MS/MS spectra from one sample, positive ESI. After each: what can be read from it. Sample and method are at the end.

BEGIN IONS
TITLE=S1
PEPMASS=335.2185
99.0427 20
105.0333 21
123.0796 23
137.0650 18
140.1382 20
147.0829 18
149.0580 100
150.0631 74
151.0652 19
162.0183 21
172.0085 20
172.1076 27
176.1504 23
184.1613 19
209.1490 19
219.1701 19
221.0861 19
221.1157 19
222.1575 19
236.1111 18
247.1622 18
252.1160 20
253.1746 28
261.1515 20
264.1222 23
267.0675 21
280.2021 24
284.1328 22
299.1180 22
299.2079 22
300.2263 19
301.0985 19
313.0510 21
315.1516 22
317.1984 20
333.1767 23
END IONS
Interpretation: Ion formula probably C20H31O4+. A better scan would help confirm this. It comes off at 226 s.

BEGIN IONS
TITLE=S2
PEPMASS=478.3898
93.0711 7 C7H9+
95.0447 10
106.0665 7
113.0263 8
117.0715 7
121.0993 7 C9H13+
125.0973 7 C8H13O+
129.0913 6 C7H13O2+
143.1005 7
149.1373 6
157.1002 7 C12H13+
159.1126 6
162.0756 7 C6H12NO4+
185.0768 7
190.1227 7 C12H16NO+
191.0696 7 C11H11O3+
199.0552 7
205.1203 7 C13H17O2+
207.1012 7 C12H15O3+
253.0641 8
253.0989 7
259.1105 7
261.1125 13
266.1814 7
279.1648 7
280.9082 7
298.2756 8 C18H36NO2+
316.2849 100 C18H38NO3+
317.2875 30
347.1841 7
354.1237 7
358.2902 9 C20H40NO4+
396.1500 7
427.1403 7
460.3344 11
475.3049 10
END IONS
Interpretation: Ion formula probably C29H52NO4+. It comes off at 278 s.

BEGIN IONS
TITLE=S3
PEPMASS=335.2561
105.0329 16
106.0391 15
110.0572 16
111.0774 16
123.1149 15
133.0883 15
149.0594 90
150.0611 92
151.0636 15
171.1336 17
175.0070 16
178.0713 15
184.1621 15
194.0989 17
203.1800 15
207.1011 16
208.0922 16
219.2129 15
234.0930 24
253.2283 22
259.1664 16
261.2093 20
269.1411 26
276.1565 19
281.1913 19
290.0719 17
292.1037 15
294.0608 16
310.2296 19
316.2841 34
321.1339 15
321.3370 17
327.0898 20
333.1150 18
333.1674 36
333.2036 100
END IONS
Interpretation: Ion formula probably C19H36NaO3+. Another ion of the same compound would help confirm this. It comes off at 289 s.

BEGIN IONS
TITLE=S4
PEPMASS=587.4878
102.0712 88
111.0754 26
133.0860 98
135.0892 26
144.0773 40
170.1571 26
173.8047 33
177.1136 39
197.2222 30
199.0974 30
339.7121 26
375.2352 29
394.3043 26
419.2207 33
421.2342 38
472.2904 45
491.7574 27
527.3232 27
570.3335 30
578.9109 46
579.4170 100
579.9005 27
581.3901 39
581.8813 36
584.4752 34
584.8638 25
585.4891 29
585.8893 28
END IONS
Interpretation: Ion formula probably C34H67O7+. It comes off at 424 s.

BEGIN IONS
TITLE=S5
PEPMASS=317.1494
105.0343 41 C7H5O+
106.0361 9
149.0594 100 C9H9O2+
150.0640 24
166.1584 6
179.0997 7 C6H15N2O4+
195.0025 8
197.0058 6
204.0115 6
211.9418 7
217.7643 8
223.0388 9
232.0536 10
243.0290 7
246.1570 7
247.1625 9
249.0383 7
253.0421 7
260.0497 7
262.0522 6
267.0518 9
280.1092 9
285.0680 6
296.1686 7
297.0642 6
301.1440 6
303.9760 7
315.3496 7
END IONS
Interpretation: Ion formula probably C17H21N2O4+. It comes off at 378 s.

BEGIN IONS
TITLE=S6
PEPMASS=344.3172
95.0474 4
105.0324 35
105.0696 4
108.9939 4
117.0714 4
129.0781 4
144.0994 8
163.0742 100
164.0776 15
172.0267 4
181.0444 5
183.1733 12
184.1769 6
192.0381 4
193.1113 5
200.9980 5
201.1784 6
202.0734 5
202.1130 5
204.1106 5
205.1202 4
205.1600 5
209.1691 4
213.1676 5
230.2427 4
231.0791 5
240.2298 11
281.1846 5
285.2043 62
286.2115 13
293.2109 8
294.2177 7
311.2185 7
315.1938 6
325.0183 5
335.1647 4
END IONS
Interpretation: Ion formula probably C20H42NO3+. It comes off at 290 s.

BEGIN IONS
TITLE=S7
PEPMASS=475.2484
91.0565 8
105.0336 44 C7H5O+
106.0370 18
107.0823 8
117.0896 42 C6H13O2+
119.0873 9
123.0287 8 C3H7O5+
131.0878 8
145.1002 11 C11H13+
149.0211 12 C8H5O3+
149.0581 100 C9H9O2+
150.0627 9
162.0145 8
163.0284 9
163.0776 12
164.0825 15
173.1305 31 C13H17+
174.1345 8
193.0837 32 C11H13O3+
223.1333 11 C13H19O3+
233.1549 13 C15H21O2+
235.1312 12 C14H19O3+
245.0721 9
263.1200 9
275.2121 8
320.1439 8
341.0987 17
363.2502 10
369.1740 8
373.1768 8 C25H25O3+
395.1330 9
399.1465 14
400.1511 8
406.1721 8
416.7299 8
430.3341 9
END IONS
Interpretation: Ion formula probably C30H35O5+. It comes off at 304 s.
Ranked candidates for C30H34O5 [M+H]+: 0.20 CCc1ccc(OC(CC)CCOc2ccc(CCC(=O)O)c(C)c2)c(C(=O)c2ccccc2)c1 | 0.06 CCc1ccc(OC(C)CCCOc2ccc(CCC(=O)O)c(C)c2)c(C(=O)c2ccccc2)c1 | 0.03 CCc1ccc(OC(C)CCOc2ccc(CCC(=O)OC)c(C)c2)c(C(=O)c2ccccc2)c1 | 0.71 not listed

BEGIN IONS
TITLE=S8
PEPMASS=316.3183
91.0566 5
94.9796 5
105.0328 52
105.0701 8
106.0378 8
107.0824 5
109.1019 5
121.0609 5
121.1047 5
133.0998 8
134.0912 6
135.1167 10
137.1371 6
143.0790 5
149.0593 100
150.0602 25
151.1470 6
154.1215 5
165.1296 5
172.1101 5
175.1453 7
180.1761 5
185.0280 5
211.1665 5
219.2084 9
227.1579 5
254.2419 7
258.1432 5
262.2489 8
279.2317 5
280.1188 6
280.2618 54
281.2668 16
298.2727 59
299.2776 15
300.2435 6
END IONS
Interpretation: Ion formula probably C19H42NO2+. A better scan would help confirm this. It comes off at 296 s.

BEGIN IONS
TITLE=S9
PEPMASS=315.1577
105.0326 33 C7H5O+
106.0338 6
139.1541 8
149.0594 100 C9H9O2+
150.0633 11
151.0715 6 C7H12NaO2+
216.0252 7
233.0725 5
239.9273 5
266.9932 5
281.1752 5
313.1611 5
END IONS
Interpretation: Ion formula probably C17H24NaO4+. It comes off at 421 s.
Ranked candidates for C17H24O4 [M+Na]+: 0.20 2-octanoyloxyethyl benzoate, CCCCCCCC(=O)OCCOC(=O)c1ccccc1 | 0.05 2-(2-ethylhexanoyloxy)ethyl benzoate, CCCCC(CC)C(=O)OCCOC(=O)c1ccccc1 | 0.75 not listed

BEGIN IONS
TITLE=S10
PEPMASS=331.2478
105.0332 23 C7H5O+
115.0750 3
124.9259 3
125.0956 3
130.0484 6
135.1189 3
136.1493 4
147.1117 3
149.0595 100 C9H9O2+
150.0639 10
161.1333 4
163.0208 4
167.1411 3
171.0977 4
178.9864 3
189.1085 5
194.9973 3
207.2112 3
218.2042 3
237.0957 4
242.1522 4
262.2319 4
268.2659 4
273.1251 3
277.2162 5 C18H29O2+
279.2029 7
279.2338 3
280.2563 4
281.2478 4
283.1214 3
293.2055 3
297.1919 4
298.2755 9
311.2071 4
316.2836 33
329.1654 5
END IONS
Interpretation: Tentatively 9-(9-hydroxynonoxy)-9-oxononanoic acid, O=C(O)CCCCCCCC(=O)OCCCCCCCCCO (C18H34O5, [M+H]+). A better scan would help confirm this. It comes off at 282 s.
Ranked candidates for C18H34O5 [M+H]+: 0.56 9-(9-hydroxynonoxy)-9-oxononanoic acid, O=C(O)CCCCCCCC(=O)OCCCCCCCCCO | 0.44 not listed

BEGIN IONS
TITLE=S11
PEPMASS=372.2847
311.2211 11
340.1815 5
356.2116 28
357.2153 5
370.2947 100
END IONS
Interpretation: The ion is C19H38N3O4+. A better scan would help confirm this. Much of the strong signal is not assigned to this ion. It comes off at 305 s.

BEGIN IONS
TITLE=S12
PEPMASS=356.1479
105.0320 18 C7H5O+
113.0833 5
130.9753 3
145.1244 4
149.0591 100 C9H9O2+
161.0949 3
163.0752 7 C10H11O2+
163.0946 3
184.1367 3
197.0115 5
199.0692 3
208.0866 5
209.1232 4
225.0891 3
230.1040 4
231.1125 3
236.1417 3
241.1634 3
247.0310 4
249.1824 4
267.0473 4
283.0782 4
287.1470 5
293.0663 4
295.0471 3
300.9227 3
311.0932 6 C18H15O5+
333.1732 4
336.2140 4
341.2248 6
345.6557 5
347.1247 4
348.0476 5
348.1330 5
354.0797 5
354.1535 4
END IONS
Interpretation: Ion formula probably C20H22NO5+. It comes off at 325 s.

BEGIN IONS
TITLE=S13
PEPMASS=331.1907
91.0527 3
105.0313 5 C7H5O+
119.0480 4 C8H7O+
122.0736 3
137.0582 5 C8H9O2+
149.0591 100 C9H9O2+
149.1322 4 C11H17+
150.0631 8
151.0746 12 C9H11O2+
153.0742 4
153.0906 4
161.0584 5 C10H9O2+
162.0222 5
163.0762 6 C10H11O2+
181.0690 6
184.1311 4
189.0945 5
193.1029 4
207.0966 5
213.1092 5 C11H17O4+
219.9640 4
251.1259 3
253.1207 4
254.1244 3
255.1086 7
256.1040 6
259.1720 5
275.1529 5
277.1817 9
281.1078 6
284.1025 4
285.1143 7
286.1167 4
287.1300 16
301.1431 4 C18H21O4+
313.1453 4
END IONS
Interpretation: Ion formula probably C20H27O4+. It comes off at 201 s.

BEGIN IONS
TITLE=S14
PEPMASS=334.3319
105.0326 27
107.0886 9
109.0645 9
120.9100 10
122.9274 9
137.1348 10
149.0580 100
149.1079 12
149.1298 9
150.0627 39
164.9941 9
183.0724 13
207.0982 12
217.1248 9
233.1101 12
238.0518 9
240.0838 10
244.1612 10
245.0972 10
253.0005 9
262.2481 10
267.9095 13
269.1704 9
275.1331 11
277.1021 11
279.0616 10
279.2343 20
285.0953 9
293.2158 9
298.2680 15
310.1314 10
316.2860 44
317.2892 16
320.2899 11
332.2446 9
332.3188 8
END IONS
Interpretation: Ion formula probably C19H44NO3+. Another ion of the same compound would help confirm this. Much of the strong signal is not assigned to this ion. It comes off at 282 s.

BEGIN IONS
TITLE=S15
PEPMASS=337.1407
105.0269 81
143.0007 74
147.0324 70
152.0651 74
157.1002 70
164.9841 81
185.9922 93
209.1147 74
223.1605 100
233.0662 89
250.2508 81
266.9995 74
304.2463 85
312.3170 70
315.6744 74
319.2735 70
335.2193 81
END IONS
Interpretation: Ion formula probably C19H22NaO4+. Another ion of the same compound would help confirm this. It comes off at 411 s.

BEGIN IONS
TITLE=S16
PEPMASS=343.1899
105.0340 40 C7H5O+
117.0005 6
138.1028 5
141.0907 6 C8H13O2+
149.0628 4
152.1508 5
155.1096 6
163.0753 100 C10H11O2+
164.0784 13
165.9892 6
223.1307 6 C13H19O3+
260.1341 6
265.0019 6
281.0081 5
289.2227 5
323.2610 6
324.2484 5
326.2276 5
341.2216 7
341.3525 8
END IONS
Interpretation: Ion formula probably C21H27O4+. A better scan would help confirm this. It comes off at 346 s.

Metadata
Organism or sample type: Homo sapiens
Mass spectrometer: maXis
Material: skin swab
Data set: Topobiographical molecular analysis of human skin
